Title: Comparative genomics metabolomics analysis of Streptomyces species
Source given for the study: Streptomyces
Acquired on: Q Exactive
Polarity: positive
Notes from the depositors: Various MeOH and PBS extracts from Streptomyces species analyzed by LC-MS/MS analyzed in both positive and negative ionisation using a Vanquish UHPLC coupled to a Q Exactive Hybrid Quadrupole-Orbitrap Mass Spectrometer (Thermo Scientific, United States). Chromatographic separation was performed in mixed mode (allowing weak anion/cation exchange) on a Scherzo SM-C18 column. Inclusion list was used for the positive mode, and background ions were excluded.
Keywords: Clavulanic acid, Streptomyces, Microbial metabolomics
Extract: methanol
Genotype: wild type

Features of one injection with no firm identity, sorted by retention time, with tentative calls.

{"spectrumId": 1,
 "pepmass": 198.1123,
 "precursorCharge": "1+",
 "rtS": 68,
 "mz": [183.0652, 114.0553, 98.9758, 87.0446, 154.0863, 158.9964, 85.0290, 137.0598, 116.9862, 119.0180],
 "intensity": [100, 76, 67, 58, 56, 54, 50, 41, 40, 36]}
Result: Tentative composition C10H16NO3+. Some main peaks are unassigned, so the spectrum may be mixed.

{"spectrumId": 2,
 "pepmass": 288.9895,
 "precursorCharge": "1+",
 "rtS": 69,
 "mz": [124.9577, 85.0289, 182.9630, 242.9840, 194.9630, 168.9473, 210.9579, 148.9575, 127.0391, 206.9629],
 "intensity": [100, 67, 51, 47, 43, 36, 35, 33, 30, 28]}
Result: Likely inorganic or metal-containing ion. Confidence 0.80.

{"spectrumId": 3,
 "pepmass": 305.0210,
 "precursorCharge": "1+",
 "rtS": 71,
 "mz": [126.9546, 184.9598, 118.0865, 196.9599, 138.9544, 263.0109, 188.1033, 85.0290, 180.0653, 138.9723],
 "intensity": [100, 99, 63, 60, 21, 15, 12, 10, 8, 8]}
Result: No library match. No confident formula. Losses from the precursor: C2H2O to 263.0109. By mass alone: 85.0290 C4H5O2+.

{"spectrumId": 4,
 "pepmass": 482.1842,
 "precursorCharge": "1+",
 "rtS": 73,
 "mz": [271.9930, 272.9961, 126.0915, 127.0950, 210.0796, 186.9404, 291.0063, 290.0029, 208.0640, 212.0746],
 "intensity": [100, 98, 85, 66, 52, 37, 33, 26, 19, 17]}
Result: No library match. No confident formula. By mass alone: 126.0915 C7H12NO+.

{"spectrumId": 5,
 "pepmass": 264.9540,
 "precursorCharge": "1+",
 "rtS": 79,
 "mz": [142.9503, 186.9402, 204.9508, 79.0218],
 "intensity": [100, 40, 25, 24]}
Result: Likely inorganic or metal-containing ion. Confidence 0.80.

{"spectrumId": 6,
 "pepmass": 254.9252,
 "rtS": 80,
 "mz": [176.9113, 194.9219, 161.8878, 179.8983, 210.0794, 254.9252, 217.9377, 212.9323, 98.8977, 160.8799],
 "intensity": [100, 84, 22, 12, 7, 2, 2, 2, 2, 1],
 "label": ["CNaO5P2+", "CH2NaO6P2+", "", "", "", "precursor", "", "", "", ""]}
Result: Tentative composition C3H6NaO6P2S+. Confidence 0.73.

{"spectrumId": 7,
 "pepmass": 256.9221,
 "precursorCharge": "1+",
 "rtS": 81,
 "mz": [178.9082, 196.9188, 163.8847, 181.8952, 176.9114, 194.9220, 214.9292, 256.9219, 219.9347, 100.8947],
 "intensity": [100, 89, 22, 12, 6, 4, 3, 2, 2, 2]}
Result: Tentative composition C3H6NaO6P2S+. The selected precursor is its M+2 isotope peak.

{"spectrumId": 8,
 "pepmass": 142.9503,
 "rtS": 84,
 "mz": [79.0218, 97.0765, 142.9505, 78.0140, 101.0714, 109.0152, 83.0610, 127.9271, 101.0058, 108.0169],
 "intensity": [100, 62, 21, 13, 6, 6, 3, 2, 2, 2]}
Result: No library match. No confident formula.

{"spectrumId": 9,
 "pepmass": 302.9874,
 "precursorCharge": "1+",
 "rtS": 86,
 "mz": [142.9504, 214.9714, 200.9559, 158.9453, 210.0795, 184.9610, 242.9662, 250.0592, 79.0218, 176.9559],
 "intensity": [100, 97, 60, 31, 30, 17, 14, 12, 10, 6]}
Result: Likely inorganic or metal-containing ion. Confidence 0.65.

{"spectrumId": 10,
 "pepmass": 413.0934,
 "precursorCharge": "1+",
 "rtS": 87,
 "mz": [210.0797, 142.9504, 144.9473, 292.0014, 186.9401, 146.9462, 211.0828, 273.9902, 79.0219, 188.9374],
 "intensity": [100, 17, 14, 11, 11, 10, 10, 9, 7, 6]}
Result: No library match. No confident formula.

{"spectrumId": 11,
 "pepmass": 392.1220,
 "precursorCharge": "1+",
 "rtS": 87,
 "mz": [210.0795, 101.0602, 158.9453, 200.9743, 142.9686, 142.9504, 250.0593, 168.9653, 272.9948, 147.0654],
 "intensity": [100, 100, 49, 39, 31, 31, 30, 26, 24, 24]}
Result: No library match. No confident formula. By mass alone: 147.0654 C6H11O4+, 101.0602 C5H9O2+.

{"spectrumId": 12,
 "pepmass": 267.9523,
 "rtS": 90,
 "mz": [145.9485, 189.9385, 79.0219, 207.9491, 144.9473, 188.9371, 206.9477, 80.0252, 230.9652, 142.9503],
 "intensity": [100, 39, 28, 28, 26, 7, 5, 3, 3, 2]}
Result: Likely inorganic or metal-containing ion. Confidence 0.65.

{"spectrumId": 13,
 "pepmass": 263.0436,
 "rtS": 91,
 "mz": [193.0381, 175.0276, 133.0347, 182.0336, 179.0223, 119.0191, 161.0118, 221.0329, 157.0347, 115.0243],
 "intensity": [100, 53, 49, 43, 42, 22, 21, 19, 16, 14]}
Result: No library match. No confident formula. Losses from the precursor: C2H2O to 221.0329.

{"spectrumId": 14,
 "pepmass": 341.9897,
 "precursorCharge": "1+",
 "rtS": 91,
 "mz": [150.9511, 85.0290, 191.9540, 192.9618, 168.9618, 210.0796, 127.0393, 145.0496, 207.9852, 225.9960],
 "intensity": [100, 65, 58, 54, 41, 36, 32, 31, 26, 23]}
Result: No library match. No confident formula. By mass alone: 127.0393 C6H7O3+, 85.0290 C4H5O2+.

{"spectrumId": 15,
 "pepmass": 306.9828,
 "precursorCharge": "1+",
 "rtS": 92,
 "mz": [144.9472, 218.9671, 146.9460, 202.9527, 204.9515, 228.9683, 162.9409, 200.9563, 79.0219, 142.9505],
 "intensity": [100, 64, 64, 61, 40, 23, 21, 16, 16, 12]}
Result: Likely inorganic or metal-containing ion. Confidence 0.65.

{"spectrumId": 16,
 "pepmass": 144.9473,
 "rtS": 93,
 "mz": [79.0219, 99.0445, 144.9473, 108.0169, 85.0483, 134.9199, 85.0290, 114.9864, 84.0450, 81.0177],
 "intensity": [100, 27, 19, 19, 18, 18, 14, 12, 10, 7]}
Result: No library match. No confident formula.

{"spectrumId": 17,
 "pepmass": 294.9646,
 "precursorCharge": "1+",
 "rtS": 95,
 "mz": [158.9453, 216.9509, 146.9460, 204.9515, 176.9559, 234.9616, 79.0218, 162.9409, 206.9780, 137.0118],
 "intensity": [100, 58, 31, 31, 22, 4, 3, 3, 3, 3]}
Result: Likely inorganic or metal-containing ion. Confidence 0.65.

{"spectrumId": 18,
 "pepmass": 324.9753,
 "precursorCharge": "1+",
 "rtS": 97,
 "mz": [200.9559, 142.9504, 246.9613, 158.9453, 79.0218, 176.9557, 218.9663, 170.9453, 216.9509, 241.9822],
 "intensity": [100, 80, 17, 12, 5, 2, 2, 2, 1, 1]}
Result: Likely inorganic or metal-containing ion. Confidence 0.65.

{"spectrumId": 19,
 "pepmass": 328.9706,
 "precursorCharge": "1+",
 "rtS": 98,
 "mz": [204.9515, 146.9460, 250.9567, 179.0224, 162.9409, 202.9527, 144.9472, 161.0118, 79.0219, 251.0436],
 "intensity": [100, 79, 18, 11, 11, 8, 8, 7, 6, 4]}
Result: Likely inorganic or metal-containing ion. Confidence 0.65.

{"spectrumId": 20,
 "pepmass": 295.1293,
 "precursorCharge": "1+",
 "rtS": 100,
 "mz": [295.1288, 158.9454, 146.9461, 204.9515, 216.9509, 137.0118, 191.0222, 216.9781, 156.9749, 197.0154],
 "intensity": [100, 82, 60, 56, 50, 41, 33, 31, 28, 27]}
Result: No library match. No confident formula.

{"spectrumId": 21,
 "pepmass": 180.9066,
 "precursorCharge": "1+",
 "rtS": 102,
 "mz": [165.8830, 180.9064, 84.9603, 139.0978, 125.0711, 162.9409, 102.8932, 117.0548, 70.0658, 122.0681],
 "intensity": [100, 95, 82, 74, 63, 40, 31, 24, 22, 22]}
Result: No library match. No confident formula.

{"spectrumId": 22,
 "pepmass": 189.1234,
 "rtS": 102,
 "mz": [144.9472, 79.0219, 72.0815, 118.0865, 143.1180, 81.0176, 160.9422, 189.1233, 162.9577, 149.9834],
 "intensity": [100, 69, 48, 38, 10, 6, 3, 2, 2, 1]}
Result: C8H17N2O3+; most likely C8H16N2O3 as [M+H]+. No structure assigned. Some main peaks are unassigned, so the spectrum may be mixed.

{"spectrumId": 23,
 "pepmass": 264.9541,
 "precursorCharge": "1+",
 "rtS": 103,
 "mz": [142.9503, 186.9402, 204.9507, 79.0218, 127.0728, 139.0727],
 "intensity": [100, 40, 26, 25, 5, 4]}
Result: Likely inorganic or metal-containing ion. Confidence 0.80.

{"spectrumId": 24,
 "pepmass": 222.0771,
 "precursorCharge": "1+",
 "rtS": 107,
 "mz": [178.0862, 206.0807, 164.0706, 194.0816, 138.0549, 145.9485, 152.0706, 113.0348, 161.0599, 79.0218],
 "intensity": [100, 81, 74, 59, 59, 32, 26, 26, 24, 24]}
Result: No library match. No confident formula. Losses from the precursor: CO to 194.0816. By mass alone: 152.0706 C8H10NO2+, 138.0549 C7H8NO2+, 113.0348 C4H5N2O2+.

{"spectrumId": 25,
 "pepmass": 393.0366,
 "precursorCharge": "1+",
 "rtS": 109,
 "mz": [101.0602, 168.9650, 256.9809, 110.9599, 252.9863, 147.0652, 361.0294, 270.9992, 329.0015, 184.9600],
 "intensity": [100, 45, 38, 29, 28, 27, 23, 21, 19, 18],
 "label": ["C5H9O2+", "C7H6Br+", "C10H10BrO3+", "", "C11H10BrO2+", "C6H11O4+", "", "", "", "C7H6BrO+"]}
Result: Tentative composition C15H22BrO5S+. Confidence 0.61.

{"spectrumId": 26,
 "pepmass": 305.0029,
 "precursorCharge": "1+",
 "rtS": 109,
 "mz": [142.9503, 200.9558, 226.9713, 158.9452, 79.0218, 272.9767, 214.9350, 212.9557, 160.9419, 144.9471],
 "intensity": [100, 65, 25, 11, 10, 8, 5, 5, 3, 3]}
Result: Likely inorganic or metal-containing ion. Confidence 0.65.

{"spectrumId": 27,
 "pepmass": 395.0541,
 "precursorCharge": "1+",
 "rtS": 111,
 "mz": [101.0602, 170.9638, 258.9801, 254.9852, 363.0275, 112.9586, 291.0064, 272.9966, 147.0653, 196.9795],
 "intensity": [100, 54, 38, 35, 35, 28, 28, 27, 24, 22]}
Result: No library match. No confident formula. Losses from the precursor: CH4O to 363.0275. By mass alone: 147.0653 C6H11O4+, 101.0602 C5H9O2+.

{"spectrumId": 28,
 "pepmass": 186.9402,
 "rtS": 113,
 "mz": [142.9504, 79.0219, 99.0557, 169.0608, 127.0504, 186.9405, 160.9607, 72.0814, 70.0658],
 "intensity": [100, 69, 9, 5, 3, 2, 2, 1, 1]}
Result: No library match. No confident formula. Losses from the precursor: CO2 to 142.9504.

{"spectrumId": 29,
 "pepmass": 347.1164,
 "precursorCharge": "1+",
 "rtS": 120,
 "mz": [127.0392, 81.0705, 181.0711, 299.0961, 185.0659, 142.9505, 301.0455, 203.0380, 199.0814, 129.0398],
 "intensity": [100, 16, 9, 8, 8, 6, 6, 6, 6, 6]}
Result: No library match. No confident formula. By mass alone: 127.0392 C6H7O3+, 81.0705 C6H9+.

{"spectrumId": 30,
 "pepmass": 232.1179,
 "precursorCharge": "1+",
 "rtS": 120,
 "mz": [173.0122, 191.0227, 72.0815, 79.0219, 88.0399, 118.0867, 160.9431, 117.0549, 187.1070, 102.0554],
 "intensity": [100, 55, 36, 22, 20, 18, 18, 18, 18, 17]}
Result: Tentative composition C10H18NO5+. Some main peaks are unassigned, so the spectrum may be mixed.
